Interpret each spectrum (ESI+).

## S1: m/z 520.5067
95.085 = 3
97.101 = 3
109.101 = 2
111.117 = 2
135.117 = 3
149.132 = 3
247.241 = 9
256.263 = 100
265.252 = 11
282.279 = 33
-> Tentatively N-hexadecanoyloctadec-9-enamide, CCCCCCCCC=CCCCCCCCC(=O)NC(=O)CCCCCCCCCCCCCCC or a related isomer (C34H65NO2, [M+H]+). Likely class: Fatty Acyls. Estimated probability 0.61. Retention 3741 s.
Fragment ions: 247.241 = C18H31+; 256.263 = C16H34NO+; 265.252 = C18H33O+; 282.279 = C18H36NO+
Structure candidates for C34H65NO2 [M+H]+, most likely first: N-hexadecanoyloctadec-9-enamide, CCCCCCCCC=CCCCCCCCC(=O)NC(=O)CCCCCCCCCCCCCCC (0.61); not listed (0.39)

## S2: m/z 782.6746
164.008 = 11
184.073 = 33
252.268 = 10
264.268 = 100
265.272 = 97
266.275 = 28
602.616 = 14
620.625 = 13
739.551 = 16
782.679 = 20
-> Losses from the precursor: C6H10O5 to 620.625, C6H12O6 to 602.616. No formula scored well. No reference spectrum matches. Retention 3743 s.

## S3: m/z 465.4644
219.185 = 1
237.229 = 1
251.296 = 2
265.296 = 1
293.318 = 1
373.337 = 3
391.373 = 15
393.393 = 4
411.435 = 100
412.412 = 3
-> Tentative composition C31H61O2+. This ion alone may not settle the call. Retention 3748 s.

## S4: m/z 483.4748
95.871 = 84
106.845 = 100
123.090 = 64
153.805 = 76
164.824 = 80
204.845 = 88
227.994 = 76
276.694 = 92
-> Tentative composition C31H63O3+. A better scan would help confirm this. Retention 3748 s.

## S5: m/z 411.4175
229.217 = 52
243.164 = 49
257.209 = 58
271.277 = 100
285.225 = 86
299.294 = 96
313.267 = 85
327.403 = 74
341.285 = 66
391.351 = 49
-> Tentative composition C27H55O2+. A better scan would help confirm this. Some main peaks are unassigned, so the spectrum may be mixed. Retention 3751 s.

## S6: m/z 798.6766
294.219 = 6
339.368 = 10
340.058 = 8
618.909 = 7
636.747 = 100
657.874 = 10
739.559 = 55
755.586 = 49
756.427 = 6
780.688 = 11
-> Ion formula C47H92NO8+; adduct and structure open. A better scan would help confirm this. Some main peaks are unassigned, so the spectrum may be mixed. Retention 3753 s.

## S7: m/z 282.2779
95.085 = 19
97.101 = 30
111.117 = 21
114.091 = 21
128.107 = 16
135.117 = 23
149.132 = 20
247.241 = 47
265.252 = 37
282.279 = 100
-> Tentatively the lipid FA 18:1 amide (C18H35NO, [M+H]+). Estimated probability 0.53. Retention 3753 s.
Fragment ions: 95.085 = C7H11+; 97.101 = C7H13+; 111.117 = C8H15+; 114.091 = C6H12NO+; 128.107 = C7H14NO+; 135.117 = C10H15+; 149.132 = C11H17+; 247.241 = C18H31+; 265.252 = C18H33O+; 282.279 = precursor

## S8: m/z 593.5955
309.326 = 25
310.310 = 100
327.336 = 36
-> Likely CCCCCCCCCCCCCCCCCC(=O)NCCNC(=O)CCCCCCCCCCCCCCCCC or a close isomer (C38H76N2O2, [M+H]+). Likely class: Fatty Acyls. Estimated probability 0.75. Retention 3756 s.
Fragment ions: 309.326 = C20H41N2+; 310.310 = C20H40NO+; 327.336 = C20H43N2O+
Structure candidates for C38H76N2O2 [M+H]+, most likely first: CCCCCCCCCCCCCCCCCC(=O)NCCNC(=O)CCCCCCCCCCCCCCCCC (0.75); not listed (0.25)

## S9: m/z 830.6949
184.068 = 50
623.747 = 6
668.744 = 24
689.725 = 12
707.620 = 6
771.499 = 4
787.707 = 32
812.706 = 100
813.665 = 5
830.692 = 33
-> Tentative composition C48H97NO7P+. Some main peaks are unassigned, so the spectrum may be mixed. Retention 3759 s.

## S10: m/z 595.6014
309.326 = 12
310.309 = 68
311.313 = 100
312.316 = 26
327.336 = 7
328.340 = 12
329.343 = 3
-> Tentative composition C38H77N2O2+. What was isolated is the M+2 isotope of that ion. Retention 3763 s.

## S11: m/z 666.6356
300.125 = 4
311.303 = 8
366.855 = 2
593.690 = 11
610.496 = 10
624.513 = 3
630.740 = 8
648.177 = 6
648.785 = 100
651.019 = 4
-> Tentative composition C42H84NO4+. A better scan would help confirm this. Some main peaks are unassigned, so the spectrum may be mixed. Retention 3765 s.

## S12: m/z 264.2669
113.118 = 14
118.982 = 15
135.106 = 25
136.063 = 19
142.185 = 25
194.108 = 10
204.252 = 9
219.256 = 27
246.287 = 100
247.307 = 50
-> Tentative composition C18H34N+. A better scan would help confirm this. Retention 3767 s.

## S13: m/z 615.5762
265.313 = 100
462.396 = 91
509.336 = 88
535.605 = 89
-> Tentative composition C38H76N2NaO2+. This ion alone may not settle the call. Retention 3770 s.

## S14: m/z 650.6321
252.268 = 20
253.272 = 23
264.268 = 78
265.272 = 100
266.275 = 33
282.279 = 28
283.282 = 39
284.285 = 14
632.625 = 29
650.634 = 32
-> Tentative composition C42H82NO3+. What was isolated is the M+2 isotope of that ion. Retention 3772 s.

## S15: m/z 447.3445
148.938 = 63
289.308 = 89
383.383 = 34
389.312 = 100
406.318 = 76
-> Tentative composition C28H47O4+. Retention 3773 s.

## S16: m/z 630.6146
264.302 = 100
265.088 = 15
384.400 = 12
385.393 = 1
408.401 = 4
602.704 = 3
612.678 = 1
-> Tentative composition C42H80NO2+. A better scan would help confirm this. Some main peaks are unassigned, so the spectrum may be mixed. Retention 3780 s.

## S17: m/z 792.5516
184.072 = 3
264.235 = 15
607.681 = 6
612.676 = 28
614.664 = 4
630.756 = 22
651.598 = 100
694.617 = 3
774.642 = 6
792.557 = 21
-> Ion formula C45H79NO8P+; adduct and structure open. A better scan would help confirm this. Retention 3783 s.

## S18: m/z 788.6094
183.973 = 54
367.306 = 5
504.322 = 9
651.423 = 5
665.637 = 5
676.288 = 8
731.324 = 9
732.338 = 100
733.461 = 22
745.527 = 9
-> Tentative composition C44H87NO8P+. A better scan would help confirm this. Retention 3784 s.

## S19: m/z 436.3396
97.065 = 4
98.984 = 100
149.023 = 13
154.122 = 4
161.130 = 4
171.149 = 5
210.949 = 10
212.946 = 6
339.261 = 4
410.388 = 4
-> Tentative composition C26H46NO4+. A better scan would help confirm this. Some main peaks are unassigned, so the spectrum may be mixed. Retention 3784 s.

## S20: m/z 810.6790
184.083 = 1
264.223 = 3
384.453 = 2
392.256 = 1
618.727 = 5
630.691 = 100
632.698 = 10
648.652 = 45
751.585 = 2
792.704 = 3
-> Ion C48H92NO8+, likely [M+H]+ of C48H91NO8; structure open. Likely class: Sphingolipids. A better scan would help confirm this. Estimated probability 0.93. Retention 3790 s.
Fragment ions: 630.691 = C44H88N+

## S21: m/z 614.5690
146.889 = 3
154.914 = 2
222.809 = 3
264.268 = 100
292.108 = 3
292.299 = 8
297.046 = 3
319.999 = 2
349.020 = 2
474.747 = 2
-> Tentative composition C37H76NO5+. Estimated probability 0.74. Retention 3791 s.
Fragment ions: 264.268 = C18H34N+; 292.299 = C20H38N+

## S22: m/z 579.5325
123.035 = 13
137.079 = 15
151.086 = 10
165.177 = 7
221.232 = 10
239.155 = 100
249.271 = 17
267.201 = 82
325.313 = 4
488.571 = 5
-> Ion formula C37H71O4+; adduct and structure open. A better scan would help confirm this. Retention 3793 s.

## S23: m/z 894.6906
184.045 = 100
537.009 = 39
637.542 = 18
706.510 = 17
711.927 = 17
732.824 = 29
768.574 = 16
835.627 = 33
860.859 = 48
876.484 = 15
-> Ion formula C52H97NO8P+; adduct and structure open. A better scan would help confirm this. Retention 3795 s.

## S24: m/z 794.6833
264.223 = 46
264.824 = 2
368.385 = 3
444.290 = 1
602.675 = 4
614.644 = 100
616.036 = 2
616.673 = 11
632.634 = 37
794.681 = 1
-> Tentative composition C48H92NO7+. Retention 3796 s.

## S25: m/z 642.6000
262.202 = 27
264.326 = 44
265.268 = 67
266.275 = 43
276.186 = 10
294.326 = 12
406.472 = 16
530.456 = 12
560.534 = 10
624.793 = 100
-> Tentative composition C39H80NO5+. Retention 3798 s.

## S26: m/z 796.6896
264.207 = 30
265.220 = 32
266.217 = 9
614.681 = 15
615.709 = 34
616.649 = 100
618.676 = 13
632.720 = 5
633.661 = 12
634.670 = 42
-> Tentative composition C48H92NO7+. What was isolated is the M+2 isotope of that ion. Retention 3800 s.

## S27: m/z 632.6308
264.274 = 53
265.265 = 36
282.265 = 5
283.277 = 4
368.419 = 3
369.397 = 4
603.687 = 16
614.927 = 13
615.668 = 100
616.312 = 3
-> Tentative composition C42H82NO2+. Some main peaks are unassigned, so the spectrum may be mixed. Retention 3800 s.

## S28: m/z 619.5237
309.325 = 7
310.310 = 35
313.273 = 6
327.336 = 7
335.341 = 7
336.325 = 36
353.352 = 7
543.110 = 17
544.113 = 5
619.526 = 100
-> Tentative composition C37H72NaO5+. A better scan would help confirm this. Retention 3801 s.

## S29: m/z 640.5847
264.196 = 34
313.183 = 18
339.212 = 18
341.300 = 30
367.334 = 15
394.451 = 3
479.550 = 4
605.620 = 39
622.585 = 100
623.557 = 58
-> Tentative composition C39H78NO5+. Some main peaks are unassigned, so the spectrum may be mixed. Retention 3803 s.

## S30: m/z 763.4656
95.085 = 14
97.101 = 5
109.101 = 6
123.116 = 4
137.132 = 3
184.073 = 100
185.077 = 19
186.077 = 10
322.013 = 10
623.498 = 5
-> Fragments with one fitting formula: 109.101 C8H13+, 95.085 C7H11+. No formula scored well. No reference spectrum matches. Retention 3803 s.

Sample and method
Organism: Mus musculus
Mass spectrometer: LTQ Orbitrap Velos
Study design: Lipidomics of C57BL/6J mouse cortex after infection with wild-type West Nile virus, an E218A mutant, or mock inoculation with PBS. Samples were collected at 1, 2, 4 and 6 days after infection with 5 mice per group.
Extract: MPLEx chloroform/methanol, lipid phase
Material: brain cortex
Treatment: West Nile virus E218A mutant
Method: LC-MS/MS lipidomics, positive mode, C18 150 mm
Strain: C57BL/6J
Time: 6 days
Title: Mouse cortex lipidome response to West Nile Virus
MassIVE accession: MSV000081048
